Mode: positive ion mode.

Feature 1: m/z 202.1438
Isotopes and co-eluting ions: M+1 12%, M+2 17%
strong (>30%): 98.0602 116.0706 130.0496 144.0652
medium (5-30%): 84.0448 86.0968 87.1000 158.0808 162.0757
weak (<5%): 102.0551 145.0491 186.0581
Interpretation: Best ion formula, uncertain: C10H20NO3+. Retention time: 117 s. Energy setting: 35.

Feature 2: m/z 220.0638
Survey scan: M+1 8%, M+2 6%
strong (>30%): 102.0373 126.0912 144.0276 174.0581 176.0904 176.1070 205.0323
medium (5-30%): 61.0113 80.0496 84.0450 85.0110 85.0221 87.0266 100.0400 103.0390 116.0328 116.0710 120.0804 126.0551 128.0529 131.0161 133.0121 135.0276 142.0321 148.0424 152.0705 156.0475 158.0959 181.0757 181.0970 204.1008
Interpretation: Precursor loses CH2O2 to 174.0581. Best ion formula, uncertain: C8H14NO4S+. This spectrum alone may not be enough to confirm it. Retention time: 117 s. Energy setting: 35.

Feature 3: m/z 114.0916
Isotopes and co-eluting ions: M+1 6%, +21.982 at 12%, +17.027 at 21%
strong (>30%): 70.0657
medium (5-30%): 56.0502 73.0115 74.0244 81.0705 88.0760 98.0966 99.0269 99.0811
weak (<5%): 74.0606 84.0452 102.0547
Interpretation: C6H12NO+; most likely C6H11NO as [M+H]+. No structure assigned. Retention time: 126 s. Energy setting: 35.
Structure candidates for C6H13NO2 [M+H-H2O]+, most likely first: 0.10 4-(2-Hydroxyethyl)morpholine, OCCN1CCOCC1; 0.90 something else

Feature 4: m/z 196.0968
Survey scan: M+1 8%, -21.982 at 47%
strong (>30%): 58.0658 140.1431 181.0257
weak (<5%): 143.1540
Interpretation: By mass alone: 58.0658 C3H8N+. Retention time: 126 s. Energy setting: 35.

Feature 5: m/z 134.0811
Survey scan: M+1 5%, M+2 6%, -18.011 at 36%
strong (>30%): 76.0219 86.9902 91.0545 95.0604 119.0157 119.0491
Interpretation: Best ion formula, uncertain: C5H12NO3+. Some main peaks are unassigned, so the spectrum may be mixed. Retention time: 129 s. Energy setting: 35.

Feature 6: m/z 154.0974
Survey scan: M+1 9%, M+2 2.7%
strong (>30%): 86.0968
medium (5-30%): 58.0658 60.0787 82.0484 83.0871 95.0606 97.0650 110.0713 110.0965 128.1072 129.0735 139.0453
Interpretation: Best ion formula, uncertain: C7H12N3O+. Retention time: 132 s. Energy setting: 35.

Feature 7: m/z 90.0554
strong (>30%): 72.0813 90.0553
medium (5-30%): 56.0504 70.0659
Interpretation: Ion formula C3H8NO2+; adduct and structure open. Retention time: 144 s. Energy setting: 35.

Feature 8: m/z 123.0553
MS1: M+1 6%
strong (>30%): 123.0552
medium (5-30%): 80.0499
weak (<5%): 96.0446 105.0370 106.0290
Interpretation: Precursor loses HCN to 96.0446, HNCO to 80.0499. C6H7N2O+; most likely C6H6N2O as [M+H]+. No structure assigned. Retention time: 147 s. Energy setting: 35.
Structure candidates for C6H6N2O [M+H]+, most likely first: 0.44 Nicotinamide, NC(=O)c1cccnc1; 0.14 Isonicotinamide, NC(=O)c1ccncc1; 0.42 something else

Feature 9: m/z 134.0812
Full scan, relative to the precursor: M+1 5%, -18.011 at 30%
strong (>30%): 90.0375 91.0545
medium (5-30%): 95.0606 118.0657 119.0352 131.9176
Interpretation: Best ion formula, uncertain: C5H12NO3+. Some main peaks are unassigned, so the spectrum may be mixed. Retention time: 150 s. Energy setting: 35.

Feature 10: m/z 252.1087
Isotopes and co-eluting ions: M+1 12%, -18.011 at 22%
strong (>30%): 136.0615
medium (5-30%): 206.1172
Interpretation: [M+H]+ of C10H13N5O3; best candidate, uncertain: Deoxyadenosine, Nc1ncnc2c1ncn2C1CC(O)C(CO)O1. A better scan would help confirm this. Retention time: 153 s. Energy setting: 35.
Structure candidates for C10H13N5O3 [M+H]+, most likely first: 0.52 Deoxyadenosine, Nc1ncnc2c1ncn2C1CC(O)C(CO)O1; 0.05 5'-deoxyadenosine, CC1OC(n2cnc3c(N)ncnc32)C(O)C1O; 0.43 something else

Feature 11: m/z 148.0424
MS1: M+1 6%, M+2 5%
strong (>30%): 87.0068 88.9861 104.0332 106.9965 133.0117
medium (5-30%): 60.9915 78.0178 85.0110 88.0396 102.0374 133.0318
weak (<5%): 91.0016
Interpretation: By mass alone: 88.0396 C3H6NO2+. Retention time: 153 s. Energy setting: 35.

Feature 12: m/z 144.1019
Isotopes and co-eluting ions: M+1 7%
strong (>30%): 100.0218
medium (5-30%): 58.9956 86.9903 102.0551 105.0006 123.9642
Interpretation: Precursor loses C3H6 to 102.0551. Ion formula C7H14NO2+; adduct and structure open. Some main peaks are unassigned, so the spectrum may be mixed. Retention time: 159 s. Energy setting: 35.

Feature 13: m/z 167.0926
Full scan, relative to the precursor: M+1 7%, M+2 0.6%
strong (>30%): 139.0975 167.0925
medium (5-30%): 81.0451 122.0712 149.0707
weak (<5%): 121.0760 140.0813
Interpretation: Precursor loses CO to 139.0975, CH3NO to 122.0712. [M+H]+ of C7H10N4O; best candidate, uncertain: 4-amino-5-formamidomethyl-2-methylpyrimidine, Cc1ncc(CNC=O)c(N)n1. Retention time: 159 s. Energy setting: 35.
Structure candidates for C7H10N4O [M+H]+, most likely first: 0.65 4-amino-5-formamidomethyl-2-methylpyrimidine, Cc1ncc(CNC=O)c(N)n1; 0.35 something else

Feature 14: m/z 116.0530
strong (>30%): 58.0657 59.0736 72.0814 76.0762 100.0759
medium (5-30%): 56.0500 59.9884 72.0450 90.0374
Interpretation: By mass alone: 58.0657 C3H8N+, 56.0500 C3H6N+. Retention time: 161 s. Energy setting: 35.

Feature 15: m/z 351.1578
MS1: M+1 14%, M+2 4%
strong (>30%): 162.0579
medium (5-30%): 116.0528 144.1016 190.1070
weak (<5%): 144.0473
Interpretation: Candidate ion formulas, none certain: C14H27N2O6S+ 0.47. Retention time: 162 s. Energy setting: 35.

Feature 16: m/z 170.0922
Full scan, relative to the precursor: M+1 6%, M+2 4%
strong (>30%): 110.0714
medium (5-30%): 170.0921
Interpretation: Precursor loses C2H4O2 to 110.0714. [M+H]+ of C7H11N3O2, probably Histidine methyl ester, COC(=O)C(N)Cc1c[nH]cn1. Retention time: 164 s. Energy setting: 35.
Structure candidates for C7H11N3O2 [M+H]+, most likely first: 0.74 Histidine methyl ester, COC(=O)C(N)Cc1c[nH]cn1; 0.26 something else

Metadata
Organism: Saccharomyces cerevisiae
Acquired on: Thermo Q Exactive Orbitrap
Run details: extract: 80% methanol; genotype: wild type; medium: yeast Synthetic Complete Medium; material: yeast cells
Data set: A pathogenic role for histone H3 copper reductase activity in a yeast model of Friedreich’s Ataxia
